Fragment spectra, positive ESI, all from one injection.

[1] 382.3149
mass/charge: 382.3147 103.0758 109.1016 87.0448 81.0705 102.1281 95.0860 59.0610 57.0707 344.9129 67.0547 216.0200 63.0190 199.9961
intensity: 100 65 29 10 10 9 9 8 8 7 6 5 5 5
Low-mass fragments fit 109.1016 C8H13+, 103.0758 C5H11O2+, 102.1281 C6H16N+, 95.0860 C7H11+, 87.0448 C4H7O2+, 81.0705 C6H9+, 67.0547 C5H7+, 59.0610 C2H7N2+, 57.0707 C4H9+. No confident formula. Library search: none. Retention 5.7 min.

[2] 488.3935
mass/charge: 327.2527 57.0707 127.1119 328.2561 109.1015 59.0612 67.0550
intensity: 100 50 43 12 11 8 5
ann: [C19H35O4+] [C4H9+] [C8H15O+] - [C8H13+] - [C5H7+]
Ion formula probably C27H54NO6+. Retention 5.7 min.

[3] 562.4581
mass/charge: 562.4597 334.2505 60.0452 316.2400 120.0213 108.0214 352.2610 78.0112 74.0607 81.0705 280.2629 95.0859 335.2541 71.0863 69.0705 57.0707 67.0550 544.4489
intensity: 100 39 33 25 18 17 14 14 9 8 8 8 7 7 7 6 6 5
Neutral losses: H2O to 544.4489. Formula candidates: C31H65NO5P+, score 0.52; C33H60N3O4+, score 0.11. Top candidate: [M+H]+ of C31H64NO5P. If C31H65NO5P+: fragments: 544.4489 C31H63NO4P+, 352.2610 C17H39NO4P+, 334.2505 C17H37NO3P+, 280.2629 C18H34NO+, 95.0859 C7H11+, 81.0705 C6H9+, 74.0607 C3H8NO+, 71.0863 C5H11+, 69.0705 C5H9+, 67.0550 C5H7+, 60.0452 C2H6NO+, 57.0707 C4H9+. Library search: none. Retention 5.7 min.

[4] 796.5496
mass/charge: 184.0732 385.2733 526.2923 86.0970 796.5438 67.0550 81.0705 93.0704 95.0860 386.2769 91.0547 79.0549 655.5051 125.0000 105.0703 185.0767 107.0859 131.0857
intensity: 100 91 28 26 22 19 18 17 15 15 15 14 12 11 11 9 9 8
ann: [C5H15NO4P+] - [C27H45NO7P+] [C5H12N+] [C44H79NO9P+ (precursor)] [C5H7+] [C6H9+] [C7H9+] [C7H11+] - [C7H7+] [C6H7+] [C38H72O6P+] [C2H6O4P+] [C8H9+] - [C8H11+] [C10H11+]
Ion C44H79NO9P+, likely [M+H]+ of C44H78NO9P; structure open. A better scan would help confirm this. Retention 5.8 min.

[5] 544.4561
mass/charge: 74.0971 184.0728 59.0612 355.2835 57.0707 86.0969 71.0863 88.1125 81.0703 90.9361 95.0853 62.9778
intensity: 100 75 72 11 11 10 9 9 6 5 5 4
Low-mass fragments fit 88.1125 C5H14N+, 86.0969 C5H12N+, 81.0703 C6H9+, 74.0971 C4H12N+, 71.0863 C5H11+, 59.0612 C2H7N2+, 57.0707 C4H9+. No confident formula. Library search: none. Retention 5.8 min.

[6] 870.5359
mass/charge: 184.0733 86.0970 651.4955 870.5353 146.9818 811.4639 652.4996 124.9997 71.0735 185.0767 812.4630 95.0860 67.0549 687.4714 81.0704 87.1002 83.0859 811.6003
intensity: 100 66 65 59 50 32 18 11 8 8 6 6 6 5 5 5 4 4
Neutral losses: C3H9N to 811.4639. Low-mass fragments fit 95.0860 C7H11+, 86.0970 C5H12N+, 67.0549 C5H7+. No confident formula. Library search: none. Retention 5.8 min.

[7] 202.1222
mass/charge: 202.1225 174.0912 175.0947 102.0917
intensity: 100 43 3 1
ann: [C13H16NO+ (precursor)] [C11H12NO+] - -
[M+H]+ of C13H15NO; best candidate, uncertain: 6-ethoxy-2,4-dimethylquinoline, CCOc1ccc2nc(C)cc(C)c2c1. Retention 5.8 min.
Candidates for C13H15NO [M+H]+, with the chance of each: 6-ethoxy-2,4-dimethylquinoline, CCOc1ccc2nc(C)cc(C)c2c1, p=67%; something else, p=33%

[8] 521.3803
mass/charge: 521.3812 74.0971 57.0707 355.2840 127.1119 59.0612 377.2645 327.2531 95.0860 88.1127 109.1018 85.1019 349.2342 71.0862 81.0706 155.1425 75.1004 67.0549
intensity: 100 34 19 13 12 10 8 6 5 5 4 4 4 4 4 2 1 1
ann: [C29H54NaO6+ (precursor)] - [C4H9+] - [C8H15O+] - - - [C7H11+] - [C8H13+] [C6H13+] [C19H34NaO4+] [C5H11+] [C6H9+] [C10H19O+] - -
Composition C29H54NaO6+; not identified further. Likely class: Glycerolipids. Retention 5.8 min.

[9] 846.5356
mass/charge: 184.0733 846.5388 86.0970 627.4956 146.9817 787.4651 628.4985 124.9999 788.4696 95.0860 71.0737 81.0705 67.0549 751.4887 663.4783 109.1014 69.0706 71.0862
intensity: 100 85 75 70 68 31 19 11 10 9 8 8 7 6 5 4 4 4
Neutral losses: C3H9N to 787.4651. Low-mass fragments fit 95.0860 C7H11+, 86.0970 C5H12N+, 81.0705 C6H9+, 67.0549 C5H7+. No confident formula. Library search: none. Retention 5.9 min.

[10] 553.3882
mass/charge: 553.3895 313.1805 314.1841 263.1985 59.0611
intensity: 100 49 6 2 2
ann: [C30H58NaO5S+ (precursor)] [C15H30NaO3S+] - [C15H28NaO2+] -
Ion C30H58NaO5S+, likely [M+Na]+ of C30H58O5S; structure open. Retention 5.9 min.
Candidates for C30H58O5S [M+Na]+, with the chance of each: Didodecyl 3,3'-sulphinylbispropionate, CCCCCCCCCCCCOC(=O)CC[S+]([O-])CCC(=O)OCCCCCCCCCCCC, p=37%; something else, p=63%

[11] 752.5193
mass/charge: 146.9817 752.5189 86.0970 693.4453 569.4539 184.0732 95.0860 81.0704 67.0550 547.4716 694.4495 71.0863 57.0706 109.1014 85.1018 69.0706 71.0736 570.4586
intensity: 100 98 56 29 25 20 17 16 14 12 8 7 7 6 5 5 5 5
ann: [C2H5NaO4P+] [C40H76NNaO8P+ (precursor)] [C5H12N+] [C37H67NaO8P+] - - [C7H11+] [C6H9+] [C5H7+] - - [C5H11+] [C4H9+] [C8H13+] [C6H13+] [C5H9+] - -
A weak lead: PC 32:2, C40H76NO8P, [M+Na]+. Retention 6.0 min.

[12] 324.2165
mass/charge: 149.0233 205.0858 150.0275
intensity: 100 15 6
ann: [C8H5O3+] - -
Tentatively 2-O-(3-methylbutyl) 1-O-pentyl benzene-1,2-dicarboxylate, CCCCCOC(=O)c1ccccc1C(=O)OCCC(C)C or a related isomer (C18H26O4, [M+NH4]+). Retention 6.0 min.

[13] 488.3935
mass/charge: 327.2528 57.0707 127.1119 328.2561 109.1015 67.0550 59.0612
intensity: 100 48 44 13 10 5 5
ann: [C19H35O4+] [C4H9+] [C8H15O+] - [C8H13+] [C5H7+] -
Ion formula probably C27H54NO6+. Retention 6.0 min.

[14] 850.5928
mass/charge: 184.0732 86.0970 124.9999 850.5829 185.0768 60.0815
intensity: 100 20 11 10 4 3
ann: [C5H15NO4P+] [C5H12N+] [C2H6O4P+] - - -
A weak lead: PC 40:6;O, C48H84NO9P, [M+H]+. Retention 6.1 min.

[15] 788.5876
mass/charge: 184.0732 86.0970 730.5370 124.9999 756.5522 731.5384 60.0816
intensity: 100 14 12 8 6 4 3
ann: [C5H15NO4P+] [C5H12N+] [C40H77NO8P+] [C2H6O4P+] - - -
Ion formula probably C42H83N3O8P+. Retention 6.1 min.

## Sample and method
Sample origin: Homo sapiens
Sample: material: plasma; extract: chloroform/methanol (2:1)
Study: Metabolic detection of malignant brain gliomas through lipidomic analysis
Keywords: Malignant brain gliomas, Lipidomics
Accession: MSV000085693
